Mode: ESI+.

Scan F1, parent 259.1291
86.0960 <100.0> C5H12N+; 157.1335 <19.3> C8H17N2O+; 249.1953 <7.0>; 189.8266 <6.2>; 92.1135 <5.9>;
128.1308 <5.5>
Identity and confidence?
Best ion formula, uncertain: C11H19N2O5+. Confidence 0.65. It comes off at 210 s.

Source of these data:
Species: Sorghum bicolor
Mass spectrometer: Orbitrap Fusion
Study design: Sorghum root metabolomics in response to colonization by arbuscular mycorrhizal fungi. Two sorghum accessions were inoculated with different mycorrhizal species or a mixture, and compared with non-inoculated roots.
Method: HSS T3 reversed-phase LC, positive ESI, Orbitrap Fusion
Strain: accession PI29
Material: root
Title: Sorghum Root Metabolomics
Keywords: Sorghum, root, plant
MassIVE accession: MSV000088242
